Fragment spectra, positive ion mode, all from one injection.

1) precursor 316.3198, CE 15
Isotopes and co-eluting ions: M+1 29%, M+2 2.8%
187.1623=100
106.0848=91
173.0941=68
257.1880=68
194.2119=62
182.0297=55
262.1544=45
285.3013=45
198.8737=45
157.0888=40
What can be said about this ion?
Best ion formula, uncertain: C19H42NO2+. This scan alone may not settle the call. Some main peaks are unassigned, so the spectrum may be mixed. Retention time: 7.8 min.

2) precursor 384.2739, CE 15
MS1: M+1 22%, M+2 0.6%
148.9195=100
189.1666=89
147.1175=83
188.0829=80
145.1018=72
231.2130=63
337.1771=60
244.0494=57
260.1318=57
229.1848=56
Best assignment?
Best ion formula, uncertain: C21H38NO5+. This scan alone may not settle the call. Some main peaks are unassigned, so the spectrum may be mixed. Retention time: 7.3 min.

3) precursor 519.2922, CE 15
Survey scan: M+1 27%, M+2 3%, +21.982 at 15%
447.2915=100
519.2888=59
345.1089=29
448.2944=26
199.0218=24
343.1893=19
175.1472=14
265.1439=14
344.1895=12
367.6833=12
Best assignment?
Best ion formula, uncertain: C27H44NaO8+. This scan alone may not settle the call. Retention time: 7.3 min.

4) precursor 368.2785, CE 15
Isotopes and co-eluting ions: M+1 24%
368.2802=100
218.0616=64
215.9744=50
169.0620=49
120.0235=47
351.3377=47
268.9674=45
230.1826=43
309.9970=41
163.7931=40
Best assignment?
Best ion formula, uncertain: C21H38NO4+. This scan alone may not settle the call. Some main peaks are unassigned, so the spectrum may be mixed. Retention time: 7.6 min.

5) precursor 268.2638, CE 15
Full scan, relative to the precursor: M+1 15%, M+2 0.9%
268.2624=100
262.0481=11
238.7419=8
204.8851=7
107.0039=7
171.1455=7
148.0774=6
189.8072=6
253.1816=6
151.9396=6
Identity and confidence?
Best ion formula, uncertain: C17H34NO+. Possibly formed in the source. Retention time: 8.0 min.

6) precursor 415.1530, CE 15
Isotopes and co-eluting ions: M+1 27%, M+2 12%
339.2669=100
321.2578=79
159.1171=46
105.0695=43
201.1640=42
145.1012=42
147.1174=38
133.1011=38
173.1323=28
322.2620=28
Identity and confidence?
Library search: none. No confident formula. Small ions: 159.1171 C12H15+, 147.1174 C11H15+, 145.1012 C11H13+, 133.1011 C10H13+. Retention time: 7.2 min.

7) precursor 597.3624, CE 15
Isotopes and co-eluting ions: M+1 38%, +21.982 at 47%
180.1019=100 "C10H14NO2+"
181.1051=13
138.0911=3
120.0815=3
What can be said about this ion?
[M+H]+ of C33H48N4O6; best candidate, uncertain: Stercobilinogen, CCC1C(=O)NC(Cc2[nH]c(Cc3[nH]c(CC4NC(=O)C(C)C4CC)c(C)c3CCC(=O)O)c(CCC(=O)O)c2C)C1C. Class: Tetrapyrroles and derivatives. Retention time: 7.5 min.
Possible structures for C33H48N4O6 [M+H]+ (probability): Stercobilinogen, CCC1C(=O)NC(Cc2[nH]c(Cc3[nH]c(CC4NC(=O)C(C)C4CC)c(C)c3CCC(=O)O)c(CCC(=O)O)c2C)C1C: 69% | other: 31%

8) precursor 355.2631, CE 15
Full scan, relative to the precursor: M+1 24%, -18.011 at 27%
119.0849=100 "C9H11+"
105.0710=97 "C8H9+"
133.1003=73 "C10H13+"
109.1013=59 "C8H13+"
147.1168=50 "C11H15+"
107.0848=44 "C8H11+"
121.1006=42 "C9H13+"
175.1475=36 "C13H19+"
145.1004=34 "C11H13+"
215.1821=32
What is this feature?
Best ion formula, uncertain: C24H35O2+. Retention time: 7.3 min.

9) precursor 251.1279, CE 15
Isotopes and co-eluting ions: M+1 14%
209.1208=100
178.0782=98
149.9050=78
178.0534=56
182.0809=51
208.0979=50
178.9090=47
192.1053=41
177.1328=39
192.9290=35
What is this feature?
Best ion formula, uncertain: C14H19O4+. This scan alone may not settle the call. Some main peaks are unassigned, so the spectrum may be mixed. Retention time: 7.7 min.

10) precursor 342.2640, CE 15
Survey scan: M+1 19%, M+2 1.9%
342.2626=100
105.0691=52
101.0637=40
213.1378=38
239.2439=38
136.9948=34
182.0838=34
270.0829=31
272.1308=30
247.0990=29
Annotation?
Best ion formula, uncertain: C19H36NO4+. This scan alone may not settle the call. Some main peaks are unassigned, so the spectrum may be mixed. Retention time: 7.4 min.

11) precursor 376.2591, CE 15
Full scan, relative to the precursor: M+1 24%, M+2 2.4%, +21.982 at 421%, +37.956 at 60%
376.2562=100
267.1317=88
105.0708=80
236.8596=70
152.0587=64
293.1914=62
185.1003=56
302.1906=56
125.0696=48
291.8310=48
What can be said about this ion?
Best ion formula, uncertain: C21H34N3O3+. This scan alone may not settle the call. Some main peaks are unassigned, so the spectrum may be mixed. Retention time: 7.8 min.

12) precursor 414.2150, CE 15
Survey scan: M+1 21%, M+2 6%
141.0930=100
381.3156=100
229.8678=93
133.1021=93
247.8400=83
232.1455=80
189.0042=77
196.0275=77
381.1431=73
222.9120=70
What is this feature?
Composition C21H33KN3O3+; not identified further. This ion alone may not settle the call. Some main peaks are unassigned, so the spectrum may be mixed. Retention time: 7.8 min.

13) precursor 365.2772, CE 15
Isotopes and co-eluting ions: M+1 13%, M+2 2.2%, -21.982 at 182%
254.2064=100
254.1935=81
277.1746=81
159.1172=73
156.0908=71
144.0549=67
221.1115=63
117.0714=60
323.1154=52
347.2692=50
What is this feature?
Composition C19H38N2NaO3+; not identified further. This ion alone may not settle the call. Some main peaks are unassigned, so the spectrum may be mixed. Retention time: 7.5 min.

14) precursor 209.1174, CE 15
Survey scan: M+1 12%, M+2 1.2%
135.0444=100 "C8H7O2+"
139.0396=59 "C7H7O3+"
153.0544=40 "C8H9O3+"
209.1183=36 "C12H17O3+ (precursor)"
121.0264=10
111.0447=9 "C6H7O2+"
136.0490=7
121.0309=7
170.1874=6
107.0490=5 "C7H7O+"
Annotation?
C12H17O3+; most likely C12H16O3 as [M+H]+. No structure assigned. Retention time: 7.7 min.

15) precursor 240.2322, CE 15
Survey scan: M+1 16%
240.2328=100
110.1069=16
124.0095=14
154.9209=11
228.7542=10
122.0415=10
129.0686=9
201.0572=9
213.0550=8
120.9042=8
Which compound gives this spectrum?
Composition C15H30NO+; not identified further. This scan alone may not settle the call. Retention time: 7.4 min.

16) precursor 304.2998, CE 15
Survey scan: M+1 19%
304.3004=100 "C21H38N+ (precursor)"
212.2376=75 "C14H30N+"
213.2429=36
157.0991=6
161.0491=6
111.0589=6
206.2233=6
286.0869=6
302.1589=6
127.1711=5
What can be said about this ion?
Tentatively Benzododecinium, CCCCCCCCCCCC[N+](C)(C)Cc1ccccc1 or a related isomer (C21H38N, [M]+). Class: Benzene and substituted derivatives. Retention time: 8.0 min.
Possible structures for C21H38N [M]+ (probability): Benzododecinium, CCCCCCCCCCCC[N+](C)(C)Cc1ccccc1: 56% | other: 44%

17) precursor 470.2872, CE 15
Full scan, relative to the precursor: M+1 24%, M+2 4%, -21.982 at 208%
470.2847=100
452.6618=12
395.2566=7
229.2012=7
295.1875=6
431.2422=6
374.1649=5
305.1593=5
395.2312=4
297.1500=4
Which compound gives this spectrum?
Composition C26H41NNaO5+; not identified further. This scan alone may not settle the call. Retention time: 7.3 min.

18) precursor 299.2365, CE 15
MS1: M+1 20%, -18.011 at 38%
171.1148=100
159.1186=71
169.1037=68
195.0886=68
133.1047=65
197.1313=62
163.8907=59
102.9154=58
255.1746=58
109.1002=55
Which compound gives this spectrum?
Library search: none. No confident formula. Retention time: 7.2 min.

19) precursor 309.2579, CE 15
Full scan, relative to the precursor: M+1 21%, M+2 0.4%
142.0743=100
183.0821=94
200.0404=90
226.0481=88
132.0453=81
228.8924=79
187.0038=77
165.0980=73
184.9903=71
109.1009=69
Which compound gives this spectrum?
Best ion formula, uncertain: C23H33+. Possibly formed in the source. Some main peaks are unassigned, so the spectrum may be mixed. Retention time: 7.3 min.

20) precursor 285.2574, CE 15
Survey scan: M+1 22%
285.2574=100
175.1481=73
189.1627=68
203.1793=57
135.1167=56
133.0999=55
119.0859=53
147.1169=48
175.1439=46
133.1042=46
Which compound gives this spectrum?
Best ion formula, uncertain: C21H33+. Retention time: 7.2 min.

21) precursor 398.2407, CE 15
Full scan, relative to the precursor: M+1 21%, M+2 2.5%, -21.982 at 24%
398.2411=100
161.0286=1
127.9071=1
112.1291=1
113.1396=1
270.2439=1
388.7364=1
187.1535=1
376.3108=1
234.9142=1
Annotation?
Best ion formula, uncertain: C21H33N3NaO3+. This ion alone may not settle the call. Retention time: 7.8 min.

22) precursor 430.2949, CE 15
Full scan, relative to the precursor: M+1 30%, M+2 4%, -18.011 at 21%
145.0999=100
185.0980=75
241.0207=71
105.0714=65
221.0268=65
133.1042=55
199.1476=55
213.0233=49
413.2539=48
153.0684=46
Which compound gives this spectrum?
Best ion formula, uncertain: C26H40NO4+. This scan alone may not settle the call. Some main peaks are unassigned, so the spectrum may be mixed. Retention time: 7.3 min.

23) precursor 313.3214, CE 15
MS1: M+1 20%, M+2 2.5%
268.2621=100 "C17H34NO+"
269.2709=11
130.8607=9
280.7387=8
227.0604=8
313.3247=8 "C19H41N2O+ (precursor)"
265.7055=6
295.8855=5
285.2941=5
190.0721=5
Identity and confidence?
Best ion formula, uncertain: C19H41N2O+. Retention time: 7.8 min.

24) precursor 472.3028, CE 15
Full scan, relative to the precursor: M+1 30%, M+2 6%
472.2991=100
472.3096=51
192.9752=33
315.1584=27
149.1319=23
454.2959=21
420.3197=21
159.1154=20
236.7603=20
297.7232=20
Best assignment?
Best ion formula, uncertain: C26H43NNaO5+. This scan alone may not settle the call. Retention time: 7.2 min.

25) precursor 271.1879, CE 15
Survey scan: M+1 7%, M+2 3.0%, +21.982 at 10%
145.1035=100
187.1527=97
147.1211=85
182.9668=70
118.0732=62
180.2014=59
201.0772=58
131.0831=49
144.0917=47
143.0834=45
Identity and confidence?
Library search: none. No confident formula. Retention time: 7.4 min.

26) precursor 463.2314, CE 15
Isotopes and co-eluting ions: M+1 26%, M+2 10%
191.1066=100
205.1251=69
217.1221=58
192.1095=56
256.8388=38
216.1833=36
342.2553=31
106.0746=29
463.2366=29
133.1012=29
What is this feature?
Best ion formula, uncertain: C25H35O8+. This scan alone may not settle the call. Some main peaks are unassigned, so the spectrum may be mixed. Retention time: 7.7 min.

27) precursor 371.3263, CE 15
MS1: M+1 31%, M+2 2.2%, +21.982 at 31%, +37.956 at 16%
268.2642=100 "C17H34NO+"
269.2697=12
255.2325=7 "C16H31O2+"
279.0232=4
124.0883=3
205.2152=2
216.1542=2
Which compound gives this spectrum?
Best ion formula, uncertain: C21H43N2O3+. Retention time: 8.0 min.

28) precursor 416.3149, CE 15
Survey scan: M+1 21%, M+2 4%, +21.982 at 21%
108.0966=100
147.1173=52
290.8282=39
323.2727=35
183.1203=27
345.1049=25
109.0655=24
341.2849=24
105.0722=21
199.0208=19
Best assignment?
Composition C26H42NO3+; not identified further. This scan alone may not settle the call. Some main peaks are unassigned, so the spectrum may be mixed. Retention time: 7.5 min.

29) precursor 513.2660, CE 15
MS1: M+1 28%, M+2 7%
337.2342=100 "C18H34NaO4+"
338.2381=22
339.1901=17
513.2689=16 "C24H42NaO10+ (precursor)"
341.2045=15
145.1022=15 "C11H13+"
202.1693=13
337.1833=13 "C15H29O8+"
337.2637=11
166.0854=10
Identity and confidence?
C24H42NaO10+; most likely C24H42O10 as [M+Na]+. No structure assigned. Class: Fatty Acyls. This scan alone may not settle the call. Retention time: 7.4 min.
Possible structures for C24H42O10 [M+Na]+ (probability): 10-Hydroxy-octadec-12Z-enoate-9-glucuronide, CCCCCC=CCC(O)C(CCCCCCCC(=O)O)OC1OC(C(=O)O)C(O)C(O)C1O: 6% | 9-Hydroxy-10-O-glucuronoside-12Z-octadecenoate, CCCCCC=CCC(OC1OC(C(=O)O)C(O)C(O)C1O)C(O)CCCCCCCC(=O)O: 5% | 12-Hydroxy-13-O-glucuronoside-octadec-9Z-enoate, CCCCCC(O)C(CC=CCCCCCCCC(=O)O)OC1OC(C(=O)O)C(O)C(O)C1O: 4% | 12-O-Glucuronoside-13-hydroxyoctadec-9Z-enoate, CCCCCC(OC1OC(C(=O)O)C(O)C(O)C1O)C(O)CC=CCCCCCCCC(=O)O: 4% | other: 81%

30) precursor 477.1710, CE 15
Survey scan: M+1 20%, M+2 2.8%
301.1413=100 "C16H22NaO4+"
189.0168=22
302.1426=10
213.0717=8
302.1509=8
477.1753=7 "C22H30NaO10+ (precursor)"
335.8062=7
362.0941=6
419.1655=6 "C20H28NaO8+"
275.1748=6
What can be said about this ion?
C22H30NaO10+; most likely C22H30O10 as [M+Na]+. No structure assigned. Class: Organooxygen compounds. This scan alone may not settle the call. Retention time: 7.6 min.
Possible structures for C22H30O10 [M+Na]+ (probability): CCCCC(CC)COC(=O)c1ccccc1C(=O)OC1OC(C(=O)O)C(O)C(O)C1O: 39% | other: 61%

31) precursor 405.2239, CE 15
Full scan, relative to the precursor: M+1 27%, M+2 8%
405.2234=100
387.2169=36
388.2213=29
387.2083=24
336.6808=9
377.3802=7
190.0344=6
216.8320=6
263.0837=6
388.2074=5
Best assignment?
Best ion formula, uncertain: C21H34NaO6+. The call may need more than this one scan. Retention time: 7.6 min.

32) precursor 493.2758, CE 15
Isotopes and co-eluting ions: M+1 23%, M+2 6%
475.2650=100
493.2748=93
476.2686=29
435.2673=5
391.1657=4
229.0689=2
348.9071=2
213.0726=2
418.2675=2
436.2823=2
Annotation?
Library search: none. Formula candidates: C26H41N2O5S+ (score 0.08, explains 77%). Mass differences fit H2O to 475.2650. Retention time: 7.6 min.

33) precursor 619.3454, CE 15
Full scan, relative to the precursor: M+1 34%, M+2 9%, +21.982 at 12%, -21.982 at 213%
315.1683=100
619.3384=23
619.3543=20 "C33H48N4NaO6+ (precursor)"
202.0852=18
203.0864=10 "C16H11+"
316.1679=9
375.0025=7
601.6317=6
506.0137=6
443.3144=5 "C27H40N4Na+"
Annotation?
[M+Na]+ of C33H48N4O6, probably Stercobilinogen, CCC1C(=O)NC(Cc2[nH]c(Cc3[nH]c(CC4NC(=O)C(C)C4CC)c(C)c3CCC(=O)O)c(CCC(=O)O)c2C)C1C. This scan alone may not settle the call. Retention time: 7.5 min.
Possible structures for C33H48N4O6 [M+Na]+ (probability): Stercobilinogen, CCC1C(=O)NC(Cc2[nH]c(Cc3[nH]c(CC4NC(=O)C(C)C4CC)c(C)c3CCC(=O)O)c(CCC(=O)O)c2C)C1C: 72% | other: 28%

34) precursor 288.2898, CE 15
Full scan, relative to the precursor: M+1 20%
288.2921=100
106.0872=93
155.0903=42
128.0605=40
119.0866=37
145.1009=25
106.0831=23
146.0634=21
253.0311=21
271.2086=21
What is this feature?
Best ion formula, uncertain: C17H38NO2+. Some main peaks are unassigned, so the spectrum may be mixed. Retention time: 7.4 min.

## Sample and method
Acquired on: Waters SYNAPT G2-S
